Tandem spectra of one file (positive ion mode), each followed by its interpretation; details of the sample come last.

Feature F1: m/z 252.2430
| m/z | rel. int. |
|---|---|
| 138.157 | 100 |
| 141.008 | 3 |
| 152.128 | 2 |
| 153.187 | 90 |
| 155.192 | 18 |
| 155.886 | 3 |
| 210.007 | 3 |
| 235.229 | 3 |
The ion is C15H30N3+. A better scan would help confirm this. Much of the strong signal is not assigned to this ion. RT 26.4 min.

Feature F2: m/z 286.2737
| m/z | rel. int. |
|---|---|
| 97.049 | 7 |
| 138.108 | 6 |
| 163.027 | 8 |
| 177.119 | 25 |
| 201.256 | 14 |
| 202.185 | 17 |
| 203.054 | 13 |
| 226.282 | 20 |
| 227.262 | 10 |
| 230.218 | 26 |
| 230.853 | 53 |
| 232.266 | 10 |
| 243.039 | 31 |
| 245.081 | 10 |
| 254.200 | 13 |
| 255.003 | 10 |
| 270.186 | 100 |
Best ion formula, uncertain: C17H36NO2+. Much of the strong signal is not assigned to this ion. RT 26.4 min.

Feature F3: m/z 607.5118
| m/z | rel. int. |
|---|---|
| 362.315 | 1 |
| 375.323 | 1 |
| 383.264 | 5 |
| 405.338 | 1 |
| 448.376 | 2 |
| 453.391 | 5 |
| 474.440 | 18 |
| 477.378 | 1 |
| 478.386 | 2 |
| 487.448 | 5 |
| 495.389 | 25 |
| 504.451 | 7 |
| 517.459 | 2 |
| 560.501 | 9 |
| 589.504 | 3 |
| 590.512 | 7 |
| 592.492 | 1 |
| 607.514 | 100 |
Likely inorganic or metal-containing ion. A better scan would help confirm this. RT 26.4 min.

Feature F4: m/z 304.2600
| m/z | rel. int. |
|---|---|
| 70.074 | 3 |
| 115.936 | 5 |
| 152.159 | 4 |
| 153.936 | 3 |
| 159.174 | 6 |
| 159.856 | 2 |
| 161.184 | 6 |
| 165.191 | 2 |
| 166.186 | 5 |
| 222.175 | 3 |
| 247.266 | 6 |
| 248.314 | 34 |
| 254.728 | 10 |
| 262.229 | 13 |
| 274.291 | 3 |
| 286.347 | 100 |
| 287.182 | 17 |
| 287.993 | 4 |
The ion is C18H35NNaO+. Another ion of the same compound would help confirm this. Much of the strong signal is not assigned to this ion. RT 26.6 min.

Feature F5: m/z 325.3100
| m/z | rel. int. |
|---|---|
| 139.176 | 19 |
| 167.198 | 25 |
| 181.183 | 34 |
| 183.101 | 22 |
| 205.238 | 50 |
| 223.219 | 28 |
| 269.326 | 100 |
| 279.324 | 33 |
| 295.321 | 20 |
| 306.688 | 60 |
The ion is C21H41O2+. A better scan would help confirm this. Much of the strong signal is not assigned to this ion. RT 26.7 min.

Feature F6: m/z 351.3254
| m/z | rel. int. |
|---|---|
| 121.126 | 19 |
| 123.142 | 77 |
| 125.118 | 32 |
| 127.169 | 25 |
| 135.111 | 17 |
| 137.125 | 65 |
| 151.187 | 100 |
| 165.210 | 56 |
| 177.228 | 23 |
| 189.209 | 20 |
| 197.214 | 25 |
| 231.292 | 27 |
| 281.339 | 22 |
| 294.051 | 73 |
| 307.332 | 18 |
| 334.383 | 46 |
The ion is C23H43O2+. A better scan would help confirm this. Much of the strong signal is not assigned to this ion. RT 26.7 min.

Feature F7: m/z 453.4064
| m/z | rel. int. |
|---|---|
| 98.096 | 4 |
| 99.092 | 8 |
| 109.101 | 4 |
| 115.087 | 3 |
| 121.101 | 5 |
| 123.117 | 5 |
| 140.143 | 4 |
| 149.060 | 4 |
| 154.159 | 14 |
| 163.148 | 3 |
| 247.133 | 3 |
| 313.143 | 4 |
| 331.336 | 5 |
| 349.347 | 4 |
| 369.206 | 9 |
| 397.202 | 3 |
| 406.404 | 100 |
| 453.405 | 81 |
Fragments with one fitting formula: 154.159 C10H20N+, 123.117 C9H15+, 121.101 C9H13+, 99.092 C5H11N2+. RT 26.7 min.

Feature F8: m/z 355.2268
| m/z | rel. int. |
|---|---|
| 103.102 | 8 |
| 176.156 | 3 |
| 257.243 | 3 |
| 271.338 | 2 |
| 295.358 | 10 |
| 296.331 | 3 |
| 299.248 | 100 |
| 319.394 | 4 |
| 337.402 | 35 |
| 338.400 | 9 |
Best ion formula, uncertain: C23H31O3+. A better scan would help confirm this. Much of the strong signal is not assigned to this ion. RT 26.8 min.

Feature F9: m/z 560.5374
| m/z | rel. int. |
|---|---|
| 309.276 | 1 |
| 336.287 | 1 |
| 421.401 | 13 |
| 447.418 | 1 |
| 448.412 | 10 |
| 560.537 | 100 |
Tentative formulas, best first: C37H70NO2+ (80% of fragment height). Under C37H70NO2+: main product ions: 448.412 C29H54NO2+, 447.418 C30H55O2+, 421.401 C28H53O2+. RT 26.8 min.

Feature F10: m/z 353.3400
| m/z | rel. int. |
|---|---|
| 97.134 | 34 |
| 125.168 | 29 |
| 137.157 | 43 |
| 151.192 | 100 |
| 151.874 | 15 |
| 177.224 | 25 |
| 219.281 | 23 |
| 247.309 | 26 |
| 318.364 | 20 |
The ion is C23H45O2+. A better scan would help confirm this. Much of the strong signal is not assigned to this ion. RT 26.9 min.

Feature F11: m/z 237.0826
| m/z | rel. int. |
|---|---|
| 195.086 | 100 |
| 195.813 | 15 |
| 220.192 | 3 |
Likely calcium adduct ion: CaC8H21O3S+. A better scan would help confirm this. RT 26.9 min.

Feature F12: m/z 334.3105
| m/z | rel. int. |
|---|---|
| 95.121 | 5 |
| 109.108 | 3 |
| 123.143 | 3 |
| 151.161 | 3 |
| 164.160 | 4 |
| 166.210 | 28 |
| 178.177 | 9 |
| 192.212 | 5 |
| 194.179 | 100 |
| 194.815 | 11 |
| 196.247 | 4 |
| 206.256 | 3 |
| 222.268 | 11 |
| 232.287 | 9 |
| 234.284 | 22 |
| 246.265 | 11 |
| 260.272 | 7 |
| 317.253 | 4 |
The ion is C22H40NO+. A better scan would help confirm this. Much of the strong signal is not assigned to this ion. RT 27.0 min.

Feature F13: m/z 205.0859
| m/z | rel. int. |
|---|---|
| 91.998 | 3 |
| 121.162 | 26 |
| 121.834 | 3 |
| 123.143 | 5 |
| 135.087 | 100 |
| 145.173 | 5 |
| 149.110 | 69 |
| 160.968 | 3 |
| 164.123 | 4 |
Best ion formula, uncertain: C12H13O3+. A better scan would help confirm this. Much of the strong signal is not assigned to this ion. RT 27.0 min.

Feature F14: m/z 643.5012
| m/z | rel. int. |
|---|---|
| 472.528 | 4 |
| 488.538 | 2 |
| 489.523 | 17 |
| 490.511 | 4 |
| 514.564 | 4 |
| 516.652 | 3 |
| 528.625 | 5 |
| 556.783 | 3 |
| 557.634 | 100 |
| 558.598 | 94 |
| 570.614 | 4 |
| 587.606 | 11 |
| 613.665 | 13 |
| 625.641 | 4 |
Likely inorganic or metal-containing ion. A better scan would help confirm this. RT 27.1 min.

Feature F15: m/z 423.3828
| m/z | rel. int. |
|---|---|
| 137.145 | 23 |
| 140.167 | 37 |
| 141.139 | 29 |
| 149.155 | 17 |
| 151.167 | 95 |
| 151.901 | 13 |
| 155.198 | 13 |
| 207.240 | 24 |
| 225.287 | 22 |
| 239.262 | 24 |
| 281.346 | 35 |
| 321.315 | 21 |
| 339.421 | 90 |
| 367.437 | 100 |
The ion is C27H51O3+. A better scan would help confirm this. Much of the strong signal is not assigned to this ion. RT 27.1 min.

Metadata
Species: Homo sapiens
Instrument: LTQ Orbitrap Velos
Study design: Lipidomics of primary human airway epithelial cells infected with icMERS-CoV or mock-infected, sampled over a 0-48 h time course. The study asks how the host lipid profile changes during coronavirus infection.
Material: primary human airway epithelial cells
Method: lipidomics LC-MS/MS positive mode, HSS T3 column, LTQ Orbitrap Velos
Time: 0 h
Treatment: icMERS-CoV infection
Title: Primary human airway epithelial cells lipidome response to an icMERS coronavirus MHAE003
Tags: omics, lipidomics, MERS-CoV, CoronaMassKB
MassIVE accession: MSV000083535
